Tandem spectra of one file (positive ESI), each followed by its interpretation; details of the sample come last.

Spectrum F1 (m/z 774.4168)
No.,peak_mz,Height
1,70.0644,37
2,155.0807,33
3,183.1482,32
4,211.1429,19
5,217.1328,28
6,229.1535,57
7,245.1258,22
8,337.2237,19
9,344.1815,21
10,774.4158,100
By mass alone: 70.0644 C4H8N+. No confident formula. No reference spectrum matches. RT = 421 s

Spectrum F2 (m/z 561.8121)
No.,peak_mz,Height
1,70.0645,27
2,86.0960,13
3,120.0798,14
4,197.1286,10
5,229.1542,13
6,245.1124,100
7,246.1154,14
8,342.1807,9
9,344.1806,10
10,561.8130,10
By mass alone: 86.0960 C5H12N+, 70.0645 C4H8N+. No confident formula. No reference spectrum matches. RT = 393 s

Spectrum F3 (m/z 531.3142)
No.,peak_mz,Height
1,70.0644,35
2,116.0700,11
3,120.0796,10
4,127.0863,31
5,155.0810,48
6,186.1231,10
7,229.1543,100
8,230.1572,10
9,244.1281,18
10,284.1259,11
By mass alone: 127.0863 C6H11N2O+, 116.0700 C5H10NO2+, 70.0644 C4H8N+. No confident formula. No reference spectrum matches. RT = 362 s

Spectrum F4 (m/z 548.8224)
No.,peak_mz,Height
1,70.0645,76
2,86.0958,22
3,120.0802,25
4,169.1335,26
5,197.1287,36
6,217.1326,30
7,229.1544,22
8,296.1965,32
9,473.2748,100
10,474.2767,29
By mass alone: 169.1335 C9H17N2O+, 86.0958 C5H12N+, 70.0645 C4H8N+. No confident formula. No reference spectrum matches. RT = 436 s

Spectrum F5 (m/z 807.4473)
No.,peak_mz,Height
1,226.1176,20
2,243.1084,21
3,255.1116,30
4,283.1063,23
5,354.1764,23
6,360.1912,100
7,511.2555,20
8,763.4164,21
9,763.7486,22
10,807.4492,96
No confident formula. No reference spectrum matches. RT = 429 s

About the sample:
Source: Burkholderia
Mass spectrometer: impact
Sample: extract: solid-phase extraction; time: 48 h; medium: LB; strain: Burkholderia cenocepacia K56-2
Data set: Burkholderia trimethoprim LB
Keywords: Burkholderia, Trimethoprim
Accession: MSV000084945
